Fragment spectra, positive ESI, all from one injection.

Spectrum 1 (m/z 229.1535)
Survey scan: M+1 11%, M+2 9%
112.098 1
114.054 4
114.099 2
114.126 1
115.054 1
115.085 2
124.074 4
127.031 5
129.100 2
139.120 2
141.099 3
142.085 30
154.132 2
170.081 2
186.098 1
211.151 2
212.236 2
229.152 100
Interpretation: Tentatively Tmap, CC(C(=O)N1CCCC1C(=O)[O-])[N+](C)(C)C (C11H20N2O3, [M+H]+). A better scan would help confirm this. (p = 0.67). It comes off at 402 s. Collision energy 16.
Assigned peaks: m/z 114.054 C5H8NO2+; m/z 114.126 C7H16N+; m/z 115.085 C5H11N2O+; m/z 124.074 C7H10NO+; m/z 142.085 C7H12NO2+ (C4H9NO lost); m/z 170.081 C8H12NO3+ (C3H9N lost); m/z 229.152 C11H21N2O3+ precursor
Possible structures for C11H20N2O3 [M+H]+ (probability): Tmap, CC(C(=O)N1CCCC1C(=O)[O-])[N+](C)(C)C (0.67); something else (0.33)

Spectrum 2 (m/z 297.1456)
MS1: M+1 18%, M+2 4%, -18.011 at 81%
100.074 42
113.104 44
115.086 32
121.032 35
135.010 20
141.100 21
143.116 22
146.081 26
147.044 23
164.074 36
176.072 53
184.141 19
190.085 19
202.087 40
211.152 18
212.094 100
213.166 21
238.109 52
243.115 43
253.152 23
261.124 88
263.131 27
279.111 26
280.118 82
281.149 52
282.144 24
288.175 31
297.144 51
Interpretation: Precursor loses 2 H2O to 261.124. Small ions: 115.086 C5H11N2O+. It comes off at 406 s. Collision energy 21.

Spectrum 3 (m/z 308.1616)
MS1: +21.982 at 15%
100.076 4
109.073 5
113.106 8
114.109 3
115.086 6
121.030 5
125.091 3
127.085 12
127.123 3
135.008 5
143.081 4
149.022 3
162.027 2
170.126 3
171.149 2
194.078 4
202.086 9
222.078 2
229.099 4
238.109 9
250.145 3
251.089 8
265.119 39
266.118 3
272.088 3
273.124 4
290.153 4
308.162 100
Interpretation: Precursor loses H2O + NH3 to 273.124. Small ions: 115.086 C5H11N2O+. It comes off at 407 s. Collision energy 22.

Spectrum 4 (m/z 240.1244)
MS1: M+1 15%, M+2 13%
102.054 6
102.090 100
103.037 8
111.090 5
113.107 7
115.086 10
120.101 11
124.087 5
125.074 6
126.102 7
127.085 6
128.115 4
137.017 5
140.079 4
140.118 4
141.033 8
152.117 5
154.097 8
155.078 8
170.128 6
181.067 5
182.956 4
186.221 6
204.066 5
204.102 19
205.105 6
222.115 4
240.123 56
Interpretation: Precursor loses 2 H2O to 204.102. Small ions: 126.102 C6H12N3+, 120.101 C5H14NO2+, 113.107 C6H13N2+. It comes off at 413 s. Collision energy 17.

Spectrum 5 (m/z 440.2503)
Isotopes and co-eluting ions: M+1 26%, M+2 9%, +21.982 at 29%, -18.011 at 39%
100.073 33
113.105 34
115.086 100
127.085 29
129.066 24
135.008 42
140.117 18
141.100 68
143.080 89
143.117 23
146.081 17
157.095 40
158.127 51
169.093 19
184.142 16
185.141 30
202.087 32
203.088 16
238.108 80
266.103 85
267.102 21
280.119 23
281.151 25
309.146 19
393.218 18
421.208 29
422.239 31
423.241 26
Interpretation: Precursor loses H2O to 422.239. Small ions: 158.127 C7H16N3O+, 157.095 C7H13N2O2+, 143.117 C7H15N2O+, 143.080 C6H11N2O2+, 140.117 C7H14N3+, 127.085 C6H11N2O+, 115.086 C5H11N2O+. It comes off at 420 s. Collision energy 33.

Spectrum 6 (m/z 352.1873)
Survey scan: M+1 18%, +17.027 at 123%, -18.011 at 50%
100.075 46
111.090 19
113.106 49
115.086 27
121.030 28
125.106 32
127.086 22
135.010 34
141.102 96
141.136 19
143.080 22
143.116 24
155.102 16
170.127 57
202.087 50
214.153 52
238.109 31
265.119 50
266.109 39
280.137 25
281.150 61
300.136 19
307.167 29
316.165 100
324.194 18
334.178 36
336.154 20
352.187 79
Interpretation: Precursor loses H2O to 334.178, 2 H2O to 316.165, CH3NO to 307.167. Small ions: 170.127 C8H16N3O+, 115.086 C5H11N2O+, 113.106 C6H13N2+, 111.090 C6H11N2+, 100.075 C5H10NO+. It comes off at 423 s. Collision energy 26.

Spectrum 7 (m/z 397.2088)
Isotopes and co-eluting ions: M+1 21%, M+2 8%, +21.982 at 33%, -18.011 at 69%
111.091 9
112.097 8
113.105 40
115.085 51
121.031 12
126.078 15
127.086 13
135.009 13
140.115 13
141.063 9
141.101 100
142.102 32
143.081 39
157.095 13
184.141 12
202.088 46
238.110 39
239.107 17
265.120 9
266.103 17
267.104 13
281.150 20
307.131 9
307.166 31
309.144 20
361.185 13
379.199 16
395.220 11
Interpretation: Precursor loses H2O to 379.199. Small ions: 157.095 C7H13N2O2+, 141.101 C7H13N2O+, 111.091 C6H11N2+. It comes off at 424 s. Collision energy 29.

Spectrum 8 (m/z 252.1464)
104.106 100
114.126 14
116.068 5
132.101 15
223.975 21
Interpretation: Small ions: 132.101 C6H14NO2+, 104.106 C5H14NO+. Commonly read as 104.106 (choline), though other structures fit. It comes off at 427 s. Collision energy 18.

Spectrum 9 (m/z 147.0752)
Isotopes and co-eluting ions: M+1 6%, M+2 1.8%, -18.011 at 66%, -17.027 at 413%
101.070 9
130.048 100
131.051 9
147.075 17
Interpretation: Tentatively Glutamine, NC(=O)CCC(N)C(=O)O (C5H10N2O3, [M+H]+). Class: Carboxylic acids and derivatives. (p = 0.60). It comes off at 430 s. Collision energy 9.3.
Assigned peaks: m/z 101.070 C4H9N2O+ (CH2O2 lost); m/z 130.048 C5H8NO3+ (NH3 lost); m/z 147.075 C5H11N2O3+ precursor
Possible structures for C5H10N2O3 [M+H]+ (probability): Glutamine, NC(=O)CCC(N)C(=O)O (0.60); something else (0.40)

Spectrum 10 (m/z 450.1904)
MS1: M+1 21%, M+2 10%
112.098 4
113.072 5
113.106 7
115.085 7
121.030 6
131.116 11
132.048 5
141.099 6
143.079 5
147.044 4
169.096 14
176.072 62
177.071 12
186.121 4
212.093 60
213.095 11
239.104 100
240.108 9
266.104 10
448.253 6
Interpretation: Small ions: 169.096 C8H13N2O2+, 113.106 C6H13N2+. It comes off at 440 s. Collision energy 34.

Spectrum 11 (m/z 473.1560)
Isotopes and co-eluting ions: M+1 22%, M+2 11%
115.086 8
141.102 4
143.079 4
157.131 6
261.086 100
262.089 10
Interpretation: Small ions: 115.086 C5H11N2O+. Tentative formulas, best first: C20H23FN8O3P+, score 0.21. It comes off at 443 s. Collision energy 35.

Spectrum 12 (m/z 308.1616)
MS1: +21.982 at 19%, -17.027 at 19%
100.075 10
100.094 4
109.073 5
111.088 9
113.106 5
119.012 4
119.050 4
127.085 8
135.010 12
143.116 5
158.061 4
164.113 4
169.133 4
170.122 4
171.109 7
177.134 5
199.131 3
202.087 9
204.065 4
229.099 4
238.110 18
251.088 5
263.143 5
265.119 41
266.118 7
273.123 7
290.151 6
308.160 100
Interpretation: Precursor loses H2O to 290.151. Small ions: 113.106 C6H13N2+, 100.075 C5H10NO+. It comes off at 453 s. Collision energy 22.

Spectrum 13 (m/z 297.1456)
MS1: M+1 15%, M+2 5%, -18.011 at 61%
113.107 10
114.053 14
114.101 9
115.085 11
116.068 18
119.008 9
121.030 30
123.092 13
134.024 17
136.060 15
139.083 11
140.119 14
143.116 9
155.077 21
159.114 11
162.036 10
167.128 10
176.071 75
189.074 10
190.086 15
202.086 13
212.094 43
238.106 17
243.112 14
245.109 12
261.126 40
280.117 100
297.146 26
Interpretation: Small ions: 167.128 C8H15N4+, 115.085 C5H11N2O+, 114.101 C5H12N3+. It comes off at 455 s. Collision energy 21.

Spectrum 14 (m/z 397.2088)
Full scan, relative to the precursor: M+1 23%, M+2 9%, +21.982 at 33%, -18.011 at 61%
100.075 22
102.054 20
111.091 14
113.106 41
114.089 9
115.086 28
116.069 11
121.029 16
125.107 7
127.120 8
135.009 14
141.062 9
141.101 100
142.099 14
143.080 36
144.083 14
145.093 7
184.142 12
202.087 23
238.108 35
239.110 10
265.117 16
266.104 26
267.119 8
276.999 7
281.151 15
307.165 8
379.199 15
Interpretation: Precursor loses H2O to 379.199. Small ions: 141.101 C7H13N2O+, 116.069 C5H10NO2+, 115.086 C5H11N2O+, 102.054 C4H8NO2+, 100.075 C5H10NO+. It comes off at 460 s. Collision energy 29.

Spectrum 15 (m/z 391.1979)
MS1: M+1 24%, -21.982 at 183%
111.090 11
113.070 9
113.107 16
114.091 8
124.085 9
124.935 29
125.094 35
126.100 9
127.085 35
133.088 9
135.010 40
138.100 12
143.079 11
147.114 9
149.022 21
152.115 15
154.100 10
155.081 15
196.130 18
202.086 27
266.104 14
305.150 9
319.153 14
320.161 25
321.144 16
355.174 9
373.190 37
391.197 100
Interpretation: Small ions: 114.091 C6H12NO+, 113.107 C6H13N2+, 113.070 C5H9N2O+, 111.090 C6H11N2+. It comes off at 460 s. Collision energy 29.

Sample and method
Sample origin: Homo sapiens
Mass spectrometer: Agilent 6550 QTOF
Sample metadata: method: HILIC positive mode; material: follicular fluid; sample source: Follicular fluid; fertility status: Control
Project: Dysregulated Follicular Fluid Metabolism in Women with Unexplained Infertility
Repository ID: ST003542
